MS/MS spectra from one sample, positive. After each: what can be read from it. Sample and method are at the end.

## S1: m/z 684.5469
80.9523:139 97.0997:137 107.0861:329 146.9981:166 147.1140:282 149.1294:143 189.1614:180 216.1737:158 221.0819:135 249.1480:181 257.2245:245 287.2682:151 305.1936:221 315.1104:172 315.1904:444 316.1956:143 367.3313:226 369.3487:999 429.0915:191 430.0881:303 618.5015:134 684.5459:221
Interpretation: No confident formula. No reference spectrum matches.

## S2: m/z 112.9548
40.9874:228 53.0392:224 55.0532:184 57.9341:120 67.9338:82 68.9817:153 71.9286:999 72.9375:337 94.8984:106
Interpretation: Likely inorganic or metal-containing ion.

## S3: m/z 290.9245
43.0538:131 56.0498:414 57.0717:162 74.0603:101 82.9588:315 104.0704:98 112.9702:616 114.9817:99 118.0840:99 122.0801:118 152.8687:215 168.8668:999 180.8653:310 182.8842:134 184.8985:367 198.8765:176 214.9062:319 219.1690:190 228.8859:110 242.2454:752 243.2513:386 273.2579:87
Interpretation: Fragments with one fitting formula: 74.0603 C3H8NO+, 56.0498 C3H6N+, 43.0538 C3H7+. No confident formula. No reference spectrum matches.

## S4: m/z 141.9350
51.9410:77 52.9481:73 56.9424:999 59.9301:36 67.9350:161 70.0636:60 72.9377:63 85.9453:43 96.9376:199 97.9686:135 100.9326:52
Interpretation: Likely inorganic or metal-containing ion.

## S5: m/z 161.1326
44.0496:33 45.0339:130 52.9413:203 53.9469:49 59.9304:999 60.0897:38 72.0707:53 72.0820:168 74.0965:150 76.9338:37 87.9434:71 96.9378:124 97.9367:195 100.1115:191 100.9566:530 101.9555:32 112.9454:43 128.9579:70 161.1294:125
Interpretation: No confident formula. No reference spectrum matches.

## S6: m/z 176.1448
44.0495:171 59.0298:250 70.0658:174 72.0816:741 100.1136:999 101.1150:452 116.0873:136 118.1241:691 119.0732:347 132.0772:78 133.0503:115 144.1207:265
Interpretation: Fragments with one fitting formula: 44.0495 C2H6N+. No confident formula. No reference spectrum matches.

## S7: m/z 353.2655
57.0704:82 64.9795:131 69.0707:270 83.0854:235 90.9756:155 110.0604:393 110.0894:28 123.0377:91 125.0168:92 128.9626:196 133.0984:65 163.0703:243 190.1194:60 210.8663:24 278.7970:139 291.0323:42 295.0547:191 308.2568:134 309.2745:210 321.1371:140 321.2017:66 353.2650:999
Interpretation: Neutral losses: CO2 to 309.2745. Fragments with one fitting formula: 110.0604 C6H8NO+, 83.0854 C6H11+. No confident formula. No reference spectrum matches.

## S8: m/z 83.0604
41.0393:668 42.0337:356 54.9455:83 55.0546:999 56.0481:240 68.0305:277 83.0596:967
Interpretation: The ion is C4H7N2+.

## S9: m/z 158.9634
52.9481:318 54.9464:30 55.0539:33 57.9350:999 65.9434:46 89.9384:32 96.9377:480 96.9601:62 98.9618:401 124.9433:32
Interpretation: Likely inorganic or metal-containing ion.

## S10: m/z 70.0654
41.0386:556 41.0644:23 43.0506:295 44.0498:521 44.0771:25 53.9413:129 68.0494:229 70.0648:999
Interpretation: Best ion formula, uncertain: C4H8N+.
Peaks: 70.0648 precursor; 44.0498 C2H6N+ (loss of C2H2); 41.0386 C3H5+ (loss of CH3N)

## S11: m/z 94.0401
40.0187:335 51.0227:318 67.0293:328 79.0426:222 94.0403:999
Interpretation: Best ion formula, uncertain: C4H4N3+.
Peaks: 94.0403 precursor; 67.0293 C3H3N2+ (loss of HCN); 40.0187 C2H2N+ (loss of C2H2N2)

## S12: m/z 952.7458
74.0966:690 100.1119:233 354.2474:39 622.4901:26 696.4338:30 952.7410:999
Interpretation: Fragments with one fitting formula: 100.1119 C6H14N+, 74.0966 C4H12N+. No confident formula. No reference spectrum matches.

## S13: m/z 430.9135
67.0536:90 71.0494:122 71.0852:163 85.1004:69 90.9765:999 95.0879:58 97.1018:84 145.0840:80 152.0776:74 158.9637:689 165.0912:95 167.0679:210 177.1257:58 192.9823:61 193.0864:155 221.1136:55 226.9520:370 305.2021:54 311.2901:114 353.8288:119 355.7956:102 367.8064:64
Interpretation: Fragments with one fitting formula: 165.0912 C10H13O2+, 71.0852 C5H11+, 71.0494 C4H7O+. No confident formula. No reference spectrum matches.

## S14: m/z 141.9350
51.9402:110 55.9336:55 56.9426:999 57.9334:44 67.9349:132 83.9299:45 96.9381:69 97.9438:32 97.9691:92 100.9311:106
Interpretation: Likely inorganic or metal-containing ion.

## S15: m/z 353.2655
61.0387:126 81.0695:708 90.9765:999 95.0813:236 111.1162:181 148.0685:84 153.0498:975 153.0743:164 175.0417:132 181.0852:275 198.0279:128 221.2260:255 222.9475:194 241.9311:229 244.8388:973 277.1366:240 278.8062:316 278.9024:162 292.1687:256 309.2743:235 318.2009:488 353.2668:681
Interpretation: Neutral losses: CO2 to 309.2743. Fragments with one fitting formula: 111.1162 C8H15+, 81.0695 C6H9+. No confident formula. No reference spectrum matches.

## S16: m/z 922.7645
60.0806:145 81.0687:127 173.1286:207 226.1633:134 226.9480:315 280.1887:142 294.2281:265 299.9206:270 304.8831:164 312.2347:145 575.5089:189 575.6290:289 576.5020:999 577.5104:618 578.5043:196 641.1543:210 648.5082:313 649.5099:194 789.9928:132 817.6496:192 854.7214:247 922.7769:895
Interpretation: Fragments with one fitting formula: 173.1286 C8H17N2O2+, 60.0806 C3H10N+. No confident formula. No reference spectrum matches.

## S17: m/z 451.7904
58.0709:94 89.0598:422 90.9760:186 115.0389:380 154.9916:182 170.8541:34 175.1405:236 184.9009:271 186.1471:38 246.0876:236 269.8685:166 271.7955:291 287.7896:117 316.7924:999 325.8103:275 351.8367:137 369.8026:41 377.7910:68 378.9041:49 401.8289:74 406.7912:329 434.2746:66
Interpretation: Likely inorganic or metal-containing ion.

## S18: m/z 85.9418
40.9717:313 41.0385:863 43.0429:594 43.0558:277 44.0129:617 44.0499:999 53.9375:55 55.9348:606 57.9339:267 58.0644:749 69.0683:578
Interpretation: No confident formula. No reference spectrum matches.

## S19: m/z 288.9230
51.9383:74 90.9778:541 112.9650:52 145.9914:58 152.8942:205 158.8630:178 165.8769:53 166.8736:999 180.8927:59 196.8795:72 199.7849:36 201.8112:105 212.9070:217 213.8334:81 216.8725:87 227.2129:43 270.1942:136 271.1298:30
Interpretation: Likely inorganic or metal-containing ion.

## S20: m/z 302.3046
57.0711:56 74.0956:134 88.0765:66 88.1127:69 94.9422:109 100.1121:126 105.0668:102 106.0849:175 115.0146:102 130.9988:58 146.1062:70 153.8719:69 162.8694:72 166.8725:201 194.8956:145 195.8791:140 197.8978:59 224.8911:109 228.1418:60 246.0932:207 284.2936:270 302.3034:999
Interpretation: Best ion formula, uncertain: C18H40NO2+.

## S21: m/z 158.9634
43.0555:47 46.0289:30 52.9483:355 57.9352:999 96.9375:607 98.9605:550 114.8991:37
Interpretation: Likely inorganic or metal-containing ion.

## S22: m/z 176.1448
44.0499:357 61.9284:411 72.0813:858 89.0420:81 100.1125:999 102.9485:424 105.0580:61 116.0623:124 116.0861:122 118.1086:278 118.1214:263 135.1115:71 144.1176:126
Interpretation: Neutral losses: CH4O to 144.1176. Fragments with one fitting formula: 44.0499 C2H6N+. No confident formula. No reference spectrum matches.

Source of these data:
Organism: Homo sapiens
Mass spectrometer: 6545 Q-TOF LC/MS
Data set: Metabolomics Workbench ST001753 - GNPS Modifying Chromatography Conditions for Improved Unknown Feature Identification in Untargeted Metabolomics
Keywords: GNPS
Repository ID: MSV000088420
